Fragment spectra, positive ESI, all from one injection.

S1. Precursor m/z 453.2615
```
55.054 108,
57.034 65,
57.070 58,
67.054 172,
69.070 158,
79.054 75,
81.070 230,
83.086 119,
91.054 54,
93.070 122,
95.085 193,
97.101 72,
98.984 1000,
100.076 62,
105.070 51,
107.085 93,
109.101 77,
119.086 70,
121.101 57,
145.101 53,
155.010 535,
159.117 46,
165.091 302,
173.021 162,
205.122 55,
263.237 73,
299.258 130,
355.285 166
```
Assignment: Probably LPA 18:1;O, C21H41O8P, as [M+H]+. Confidence 0.89. Retention time: 411 s.
Peak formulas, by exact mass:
- m/z 55.054 C4H7+
- m/z 57.034 C3H5O+
- m/z 57.070 C4H9+
- m/z 67.054 C5H7+
- m/z 69.070 C5H9+
- m/z 79.054 C6H7+
- m/z 81.070 C6H9+
- m/z 83.086 C6H11+
- m/z 91.054 C7H7+
- m/z 93.070 C7H9+
- m/z 95.085 C7H11+
- m/z 97.101 C7H13+
- m/z 98.984 H4O4P+
- m/z 105.070 C8H9+
- m/z 107.085 C8H11+
- m/z 109.101 C8H13+
- m/z 119.086 C9H11+
- m/z 121.101 C9H13+
- m/z 145.101 C11H13+
- m/z 155.010 C3H8O5P+
- m/z 159.117 C12H15+
- m/z 165.091 C10H13O2+
- m/z 173.021 C3H10O6P+
- m/z 205.122 C13H17O2+
- m/z 263.237 C18H31O+
- m/z 299.258 C18H35O3+
- m/z 355.285 C21H39O4+

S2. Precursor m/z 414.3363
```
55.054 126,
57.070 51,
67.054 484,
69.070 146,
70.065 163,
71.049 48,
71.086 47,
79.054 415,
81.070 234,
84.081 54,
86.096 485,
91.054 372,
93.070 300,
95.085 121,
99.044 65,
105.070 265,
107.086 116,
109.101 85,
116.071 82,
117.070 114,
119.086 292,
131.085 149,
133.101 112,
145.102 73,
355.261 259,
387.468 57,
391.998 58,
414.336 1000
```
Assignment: Probably FA 22:6 ester of choline, C27H44NO2, as [M]+. Confidence 0.72. Retention time: 411 s.
Peak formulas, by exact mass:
- m/z 55.054 C4H7+
- m/z 57.070 C4H9+
- m/z 67.054 C5H7+
- m/z 69.070 C5H9+
- m/z 70.065 C4H8N+
- m/z 71.049 C4H7O+
- m/z 71.086 C5H11+
- m/z 79.054 C6H7+
- m/z 81.070 C6H9+
- m/z 84.081 C5H10N+
- m/z 86.096 C5H12N+
- m/z 91.054 C7H7+
- m/z 93.070 C7H9+
- m/z 95.085 C7H11+
- m/z 99.044 C5H7O2+
- m/z 105.070 C8H9+
- m/z 107.086 C8H11+
- m/z 109.101 C8H13+
- m/z 116.071 C5H10NO2+
- m/z 117.070 C9H9+
- m/z 119.086 C9H11+
- m/z 131.085 C10H11+
- m/z 133.101 C10H13+
- m/z 145.102 C11H13+
- m/z 414.336 C27H44NO2+ precursor

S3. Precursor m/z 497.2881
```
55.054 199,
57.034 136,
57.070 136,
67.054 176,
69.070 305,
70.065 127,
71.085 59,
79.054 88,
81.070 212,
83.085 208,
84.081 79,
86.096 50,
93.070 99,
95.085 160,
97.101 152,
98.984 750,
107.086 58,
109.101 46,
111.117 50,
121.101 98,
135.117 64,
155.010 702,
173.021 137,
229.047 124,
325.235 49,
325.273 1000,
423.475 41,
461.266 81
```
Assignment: Small ions: 135.117 C10H15+, 121.101 C9H13+, 107.086 C8H11+, 97.101 C7H13+, 95.085 C7H11+, 93.070 C7H9+, 86.096 C5H12N+, 84.081 C5H10N+, 83.085 C6H11+, 81.070 C6H9+, 79.054 C6H7+, 71.085 C5H11+, 70.065 C4H8N+, 69.070 C5H9+, 67.054 C5H7+, 57.070 C4H9+, 57.034 C3H5O+, 55.054 C4H7+. Retention time: 415 s.

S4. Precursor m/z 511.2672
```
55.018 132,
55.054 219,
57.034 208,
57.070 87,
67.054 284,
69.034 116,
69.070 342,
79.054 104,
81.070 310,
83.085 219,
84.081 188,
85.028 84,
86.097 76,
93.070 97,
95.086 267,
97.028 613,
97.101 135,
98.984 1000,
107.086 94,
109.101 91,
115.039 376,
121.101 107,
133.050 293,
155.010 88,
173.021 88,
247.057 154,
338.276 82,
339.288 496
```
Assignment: Small ions: 121.101 C9H13+, 115.039 C5H7O3+, 109.101 C8H13+, 107.086 C8H11+, 97.101 C7H13+, 97.028 C5H5O2+, 95.086 C7H11+, 93.070 C7H9+, 86.097 C5H12N+, 85.028 C4H5O2+, 84.081 C5H10N+, 83.085 C6H11+, 81.070 C6H9+, 79.054 C6H7+, 69.070 C5H9+, 69.034 C4H5O+, 67.054 C5H7+, 57.070 C4H9+, 57.034 C3H5O+, 55.054 C4H7+, 55.018 C3H3O+. Retention time: 419 s.

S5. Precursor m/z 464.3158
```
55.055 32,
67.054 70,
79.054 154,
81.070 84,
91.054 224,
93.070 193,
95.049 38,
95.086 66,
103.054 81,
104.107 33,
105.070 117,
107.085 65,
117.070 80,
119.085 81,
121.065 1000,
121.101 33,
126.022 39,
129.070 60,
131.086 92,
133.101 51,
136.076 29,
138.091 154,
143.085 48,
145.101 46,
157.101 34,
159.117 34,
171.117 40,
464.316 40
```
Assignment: A weak lead: FA 22:6 amide of dopamine, C30H41NO3, [M+H]+. Confidence 0.52. Retention time: 420 s.
Peak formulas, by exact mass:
- m/z 67.054 C5H7+
- m/z 79.054 C6H7+
- m/z 81.070 C6H9+
- m/z 91.054 C7H7+
- m/z 93.070 C7H9+
- m/z 95.086 C7H11+
- m/z 103.054 C8H7+
- m/z 105.070 C8H9+
- m/z 107.085 C8H11+
- m/z 117.070 C9H9+
- m/z 119.085 C9H11+
- m/z 121.065 C8H9O+
- m/z 129.070 C10H9+
- m/z 131.086 C10H11+
- m/z 133.101 C10H13+
- m/z 138.091 C8H12NO+
- m/z 143.085 C11H11+
- m/z 145.101 C11H13+
- m/z 171.117 C13H15+
- m/z 464.316 C30H42NO3+ precursor

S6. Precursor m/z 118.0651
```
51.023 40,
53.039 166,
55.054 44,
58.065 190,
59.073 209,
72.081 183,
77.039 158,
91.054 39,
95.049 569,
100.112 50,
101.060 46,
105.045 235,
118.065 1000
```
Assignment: The ion is C8H8N+. Retention time: 424 s.

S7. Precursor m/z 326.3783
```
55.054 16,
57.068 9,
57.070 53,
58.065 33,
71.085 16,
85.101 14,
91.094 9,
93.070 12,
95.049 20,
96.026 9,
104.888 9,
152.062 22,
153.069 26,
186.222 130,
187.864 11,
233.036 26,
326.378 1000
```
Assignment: Likely Didecyl-dimethylammonium, CCCCCCCCCC[N+](C)(C)CCCCCCCCCC or a close isomer (C22H48N, [M]+). Class: Organonitrogen compounds. Confidence 0.83. Retention time: 425 s.
Peak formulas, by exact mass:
- m/z 55.054 C4H7+
- m/z 57.070 C4H9+
- m/z 58.065 C3H8N+
- m/z 71.085 C5H11+
- m/z 85.101 C6H13+
- m/z 186.222 C12H28N+
- m/z 326.378 C22H48N+ precursor
Possible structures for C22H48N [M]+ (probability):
- Didecyl-dimethylammonium, CCCCCCCCCC[N+](C)(C)CCCCCCCCCC (0.42)
- other (0.58)

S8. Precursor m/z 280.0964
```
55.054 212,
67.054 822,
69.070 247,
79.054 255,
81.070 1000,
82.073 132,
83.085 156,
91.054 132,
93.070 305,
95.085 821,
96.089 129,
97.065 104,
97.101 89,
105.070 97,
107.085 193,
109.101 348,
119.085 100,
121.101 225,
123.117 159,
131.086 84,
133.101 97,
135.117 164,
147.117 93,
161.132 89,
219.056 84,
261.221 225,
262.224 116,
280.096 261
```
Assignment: Formula candidates: C17H14NO3+ (score 0.50, explains 77%). Small ions: 131.086 C10H11+, 121.101 C9H13+, 109.101 C8H13+, 107.085 C8H11+, 105.070 C8H9+, 97.101 C7H13+, 97.065 C6H9O+, 95.085 C7H11+, 93.070 C7H9+, 91.054 C7H7+, 83.085 C6H11+, 81.070 C6H9+, 79.054 C6H7+, 69.070 C5H9+, 67.054 C5H7+, 55.054 C4H7+. Retention time: 425 s.

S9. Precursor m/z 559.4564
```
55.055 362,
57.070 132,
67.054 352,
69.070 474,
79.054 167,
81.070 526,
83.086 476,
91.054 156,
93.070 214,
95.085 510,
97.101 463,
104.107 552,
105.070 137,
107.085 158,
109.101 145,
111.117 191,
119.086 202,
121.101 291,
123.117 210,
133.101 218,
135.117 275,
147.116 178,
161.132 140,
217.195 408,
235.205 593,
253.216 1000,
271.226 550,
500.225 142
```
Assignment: Small ions: 161.132 C12H17+, 147.116 C11H15+, 135.117 C10H15+, 133.101 C10H13+, 123.117 C9H15+, 121.101 C9H13+, 119.086 C9H11+, 111.117 C8H15+, 109.101 C8H13+, 107.085 C8H11+, 105.070 C8H9+, 104.107 C5H14NO+, 97.101 C7H13+, 95.085 C7H11+, 93.070 C7H9+, 91.054 C7H7+, 83.086 C6H11+, 81.070 C6H9+, 79.054 C6H7+, 69.070 C5H9+, 67.054 C5H7+, 57.070 C4H9+, 55.055 C4H7+. Retention time: 431 s.

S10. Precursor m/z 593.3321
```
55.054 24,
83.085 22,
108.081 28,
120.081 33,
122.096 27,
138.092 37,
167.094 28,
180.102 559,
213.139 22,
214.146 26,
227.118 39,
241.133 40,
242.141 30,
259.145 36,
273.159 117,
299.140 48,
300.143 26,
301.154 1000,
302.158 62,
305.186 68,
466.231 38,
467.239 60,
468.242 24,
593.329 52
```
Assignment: Likely formula C33H44N4O6 ([M+H]+, ion C33H45N4O6+). Class: Tetrapyrroles and derivatives. Confidence 0.86. Retention time: 433 s.
Peak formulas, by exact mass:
- m/z 180.102 C10H14NO2+
- m/z 273.159 C16H21N2O2+
- m/z 299.140 C17H19N2O3+
- m/z 301.154 C17H21N2O3+
- m/z 305.186 C17H25N2O3+
- m/z 593.329 C33H45N4O6+ precursor
Possible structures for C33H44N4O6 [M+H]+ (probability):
- Urobilinogen, CCC1=C(C)C(Cc2[nH]c(Cc3[nH]c(CC4NC(=O)C(C)=C4CC)c(C)c3CCC(=O)O)c(CCC(=O)O)c2C)NC1=O (0.30)
- other (0.70)

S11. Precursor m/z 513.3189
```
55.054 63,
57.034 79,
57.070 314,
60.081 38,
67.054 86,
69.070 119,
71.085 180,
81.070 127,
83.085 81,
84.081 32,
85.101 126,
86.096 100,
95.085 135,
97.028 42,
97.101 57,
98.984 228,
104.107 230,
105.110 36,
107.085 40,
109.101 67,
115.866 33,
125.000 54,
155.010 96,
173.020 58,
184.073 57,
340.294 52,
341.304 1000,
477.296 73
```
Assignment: Small ions: 109.101 C8H13+, 104.107 C5H14NO+, 97.101 C7H13+, 95.085 C7H11+, 86.096 C5H12N+, 85.101 C6H13+, 83.085 C6H11+, 81.070 C6H9+, 71.085 C5H11+, 69.070 C5H9+, 67.054 C5H7+, 57.070 C4H9+, 57.034 C3H5O+, 55.054 C4H7+. Retention time: 444 s.

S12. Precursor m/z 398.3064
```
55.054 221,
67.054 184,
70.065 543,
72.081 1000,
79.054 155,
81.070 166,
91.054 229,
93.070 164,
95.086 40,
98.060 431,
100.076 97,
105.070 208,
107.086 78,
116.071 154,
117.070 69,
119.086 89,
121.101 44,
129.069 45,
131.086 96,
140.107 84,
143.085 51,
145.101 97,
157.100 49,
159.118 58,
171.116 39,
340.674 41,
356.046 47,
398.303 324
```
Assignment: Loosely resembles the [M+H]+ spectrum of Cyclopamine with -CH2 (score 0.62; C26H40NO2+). Formula candidates: C26H40NO2+ (score 0.78, explains 97%). If C26H40NO2+: assigned ions: 159.118 C12H15+, 157.100 C12H13+, 145.101 C11H13+, 143.085 C11H11+, 140.107 C8H14NO+, 131.086 C10H11+, 129.069 C10H9+, 121.101 C9H13+, 119.086 C9H11+, 117.070 C9H9+, 116.071 C5H10NO2+, 107.086 C8H11+, 105.070 C8H9+, 100.076 C5H10NO+, 98.060 C5H8NO+, 95.086 C7H11+, 93.070 C7H9+, 91.054 C7H7+, 81.070 C6H9+, 79.054 C6H7+, 72.081 C4H10N+, 70.065 C4H8N+, 67.054 C5H7+, 55.054 C4H7+. Retention time: 444 s.

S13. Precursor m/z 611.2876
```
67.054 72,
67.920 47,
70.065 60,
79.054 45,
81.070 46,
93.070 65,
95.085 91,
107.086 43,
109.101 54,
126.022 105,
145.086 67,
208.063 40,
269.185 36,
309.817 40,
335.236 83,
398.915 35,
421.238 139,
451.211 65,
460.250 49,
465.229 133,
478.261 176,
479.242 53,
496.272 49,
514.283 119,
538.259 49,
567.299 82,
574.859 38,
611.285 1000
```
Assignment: Best ion formula, uncertain: C33H40N4NaO6+. Another ion of the same compound would help confirm this. Confidence 0.51. Retention time: 447 s.
Peak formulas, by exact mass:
- m/z 67.054 C5H7+
- m/z 70.065 C4H8N+
- m/z 79.054 C6H7+
- m/z 81.070 C6H9+
- m/z 93.070 C7H9+
- m/z 95.085 C7H11+
- m/z 107.086 C8H11+
- m/z 109.101 C8H13+
- m/z 145.086 C7H13O3+
- m/z 208.063 C13H8N2O+•
- m/z 269.185 C14H25N2O3+
- m/z 335.236 C24H31O+
- m/z 460.250 C29H34NO4+
- m/z 478.261 C32H34N2O2+•
- m/z 479.242 C28H32N4NaO2+
- m/z 496.272 C32H36N2O3+•
- m/z 514.283 C32H38N2O4+•
- m/z 538.259 C32H37NNaO5+
- m/z 611.285 C33H40N4NaO6+ precursor

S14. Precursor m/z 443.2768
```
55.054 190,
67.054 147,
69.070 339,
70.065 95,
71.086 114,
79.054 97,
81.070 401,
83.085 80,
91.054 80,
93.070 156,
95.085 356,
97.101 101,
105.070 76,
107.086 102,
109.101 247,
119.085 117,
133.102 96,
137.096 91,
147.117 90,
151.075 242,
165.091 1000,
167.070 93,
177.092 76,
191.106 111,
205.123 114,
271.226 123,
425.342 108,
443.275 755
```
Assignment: Best ion formula, uncertain: C25H40NaO5+. Confidence 0.59. Retention time: 448 s.
Peak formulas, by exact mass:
- m/z 55.054 C4H7+
- m/z 67.054 C5H7+
- m/z 69.070 C5H9+
- m/z 71.086 C5H11+
- m/z 79.054 C6H7+
- m/z 81.070 C6H9+
- m/z 83.085 C6H11+
- m/z 91.054 C7H7+
- m/z 93.070 C7H9+
- m/z 95.085 C7H11+
- m/z 97.101 C7H13+
- m/z 105.070 C8H9+
- m/z 107.086 C8H11+
- m/z 109.101 C8H13+
- m/z 119.085 C9H11+
- m/z 133.102 C10H13+
- m/z 137.096 C9H13O+
- m/z 147.117 C11H15+
- m/z 151.075 C9H11O2+
- m/z 165.091 C10H13O2+
- m/z 167.070 C9H11O3+
- m/z 177.092 C11H13O2+
- m/z 191.106 C12H15O2+
- m/z 205.123 C13H17O2+
- m/z 271.226 C16H31O3+
- m/z 443.275 C25H40NaO5+ precursor

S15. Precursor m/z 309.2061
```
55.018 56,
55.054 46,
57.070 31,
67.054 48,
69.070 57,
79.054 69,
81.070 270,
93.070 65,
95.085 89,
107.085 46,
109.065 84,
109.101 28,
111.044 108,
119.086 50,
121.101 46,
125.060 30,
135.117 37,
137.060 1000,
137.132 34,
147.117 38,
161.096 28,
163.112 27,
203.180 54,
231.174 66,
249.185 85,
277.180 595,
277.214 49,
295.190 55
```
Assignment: Likely formula C18H28O4 ([M+H]+, ion C18H29O4+). Confidence 0.78. Retention time: 450 s.
Peak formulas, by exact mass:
- m/z 55.018 C3H3O+
- m/z 55.054 C4H7+
- m/z 67.054 C5H7+
- m/z 69.070 C5H9+
- m/z 79.054 C6H7+
- m/z 81.070 C6H9+
- m/z 93.070 C7H9+
- m/z 95.085 C7H11+
- m/z 107.085 C8H11+
- m/z 109.065 C7H9O+
- m/z 111.044 C6H7O2+
- m/z 119.086 C9H11+
- m/z 121.101 C9H13+
- m/z 137.060 C8H9O2+
- m/z 203.180 C15H23+
- m/z 231.174 C16H23O+
- m/z 249.185 C16H25O2+
- m/z 277.180 C17H25O3+
- m/z 295.190 C17H27O4+

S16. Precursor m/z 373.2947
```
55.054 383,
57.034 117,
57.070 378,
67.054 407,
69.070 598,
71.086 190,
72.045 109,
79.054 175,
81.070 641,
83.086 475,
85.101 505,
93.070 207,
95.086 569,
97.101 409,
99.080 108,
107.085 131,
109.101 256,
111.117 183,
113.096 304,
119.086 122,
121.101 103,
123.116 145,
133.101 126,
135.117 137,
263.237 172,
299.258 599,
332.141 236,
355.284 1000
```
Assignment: Probably MG 18:1;O, C21H40O5, as [M+H]+. Confidence 0.79. Retention time: 451 s.
Peak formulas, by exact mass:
- m/z 55.054 C4H7+
- m/z 57.034 C3H5O+
- m/z 57.070 C4H9+
- m/z 67.054 C5H7+
- m/z 69.070 C5H9+
- m/z 71.086 C5H11+
- m/z 79.054 C6H7+
- m/z 81.070 C6H9+
- m/z 83.086 C6H11+
- m/z 85.101 C6H13+
- m/z 93.070 C7H9+
- m/z 95.086 C7H11+
- m/z 97.101 C7H13+
- m/z 99.080 C6H11O+
- m/z 107.085 C8H11+
- m/z 109.101 C8H13+
- m/z 111.117 C8H15+
- m/z 113.096 C7H13O+
- m/z 119.086 C9H11+
- m/z 121.101 C9H13+
- m/z 123.116 C9H15+
- m/z 133.101 C10H13+
- m/z 135.117 C10H15+
- m/z 263.237 C18H31O+
- m/z 299.258 C18H35O3+
- m/z 355.284 C21H39O4+

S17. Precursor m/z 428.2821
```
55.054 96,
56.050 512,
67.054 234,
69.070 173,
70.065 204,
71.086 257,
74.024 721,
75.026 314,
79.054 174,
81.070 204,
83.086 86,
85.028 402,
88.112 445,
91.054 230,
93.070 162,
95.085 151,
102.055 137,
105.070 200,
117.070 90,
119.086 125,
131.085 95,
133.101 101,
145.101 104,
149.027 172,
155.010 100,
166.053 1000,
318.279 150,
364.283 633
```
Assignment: Best ion formula, uncertain: C23H42NO4S+. Confidence 0.69. Retention time: 453 s.
Peak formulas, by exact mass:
- m/z 55.054 C4H7+
- m/z 56.050 C3H6N+
- m/z 67.054 C5H7+
- m/z 69.070 C5H9+
- m/z 70.065 C4H8N+
- m/z 71.086 C5H11+
- m/z 74.024 C2H4NO2+
- m/z 79.054 C6H7+
- m/z 81.070 C6H9+
- m/z 83.086 C6H11+
- m/z 85.028 C4H5O2+
- m/z 88.112 C5H14N+
- m/z 91.054 C7H7+
- m/z 93.070 C7H9+
- m/z 95.085 C7H11+
- m/z 102.055 C4H8NO2+
- m/z 105.070 C8H9+
- m/z 117.070 C9H9+
- m/z 119.086 C9H11+
- m/z 131.085 C10H11+
- m/z 133.101 C10H13+
- m/z 145.101 C11H13+
- m/z 149.027 C5H9O3S+
- m/z 166.053 C5H12NO3S+
- m/z 318.279 C21H36NO+
- m/z 364.283 C22H38NO3+

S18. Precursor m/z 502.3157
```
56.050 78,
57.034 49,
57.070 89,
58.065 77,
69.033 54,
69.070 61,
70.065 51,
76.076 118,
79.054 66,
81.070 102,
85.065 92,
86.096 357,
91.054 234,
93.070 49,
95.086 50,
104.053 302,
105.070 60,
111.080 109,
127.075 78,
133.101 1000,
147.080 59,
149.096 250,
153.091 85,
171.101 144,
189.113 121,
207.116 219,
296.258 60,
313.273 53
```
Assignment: Best ion formula, uncertain: C29H44NO6+. Confidence 0.87. Retention time: 457 s.
Peak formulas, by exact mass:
- m/z 57.034 C3H5O+
- m/z 57.070 C4H9+
- m/z 69.033 C4H5O+
- m/z 69.070 C5H9+
- m/z 79.054 C6H7+
- m/z 81.070 C6H9+
- m/z 85.065 C5H9O+
- m/z 91.054 C7H7+
- m/z 93.070 C7H9+
- m/z 95.086 C7H11+
- m/z 105.070 C8H9+
- m/z 111.080 C7H11O+
- m/z 127.075 C7H11O2+
- m/z 133.101 C10H13+
- m/z 147.080 C10H11O+
- m/z 149.096 C10H13O+
- m/z 153.091 C9H13O2+
- m/z 171.101 C9H15O3+
- m/z 189.113 C9H17O4+
- m/z 207.116 C16H15+
- m/z 296.258 C18H34NO2+
- m/z 313.273 C19H37O3+

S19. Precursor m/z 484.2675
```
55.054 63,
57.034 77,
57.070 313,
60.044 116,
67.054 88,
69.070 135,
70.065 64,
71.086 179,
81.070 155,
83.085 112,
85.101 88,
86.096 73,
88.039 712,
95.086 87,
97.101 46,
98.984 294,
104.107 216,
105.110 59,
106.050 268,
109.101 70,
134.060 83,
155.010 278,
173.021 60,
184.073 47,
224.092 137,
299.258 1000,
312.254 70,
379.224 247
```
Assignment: A weak lead: LPS 15:0, C21H42NO9P, [M+H]+. Confidence 0.59. Retention time: 459 s.
Peak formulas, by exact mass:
- m/z 55.054 C4H7+
- m/z 57.034 C3H5O+
- m/z 57.070 C4H9+
- m/z 60.044 C2H6NO+
- m/z 67.054 C5H7+
- m/z 69.070 C5H9+
- m/z 70.065 C4H8N+
- m/z 71.086 C5H11+
- m/z 81.070 C6H9+
- m/z 83.085 C6H11+
- m/z 85.101 C6H13+
- m/z 86.096 C5H12N+
- m/z 88.039 C3H6NO2+
- m/z 95.086 C7H11+
- m/z 97.101 C7H13+
- m/z 98.984 H4O4P+
- m/z 104.107 C5H14NO+
- m/z 106.050 C3H8NO3+
- m/z 109.101 C8H13+
- m/z 134.060 C8H8NO+
- m/z 155.010 C3H8O5P+
- m/z 173.021 C3H10O6P+
- m/z 184.073 C5H15NO4P+
- m/z 224.092 C11H14NO4+
- m/z 299.258 C18H35O3+
- m/z 312.254 C18H34NO3+
- m/z 379.224 C18H36O6P+

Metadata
Sample origin: Mus musculus
Acquired on: Q Exactive
Strain: C57BL/6J
Material: feces
Method: Q Exactive
Study: Hyperglycemic Gut Antibiotic Resilience
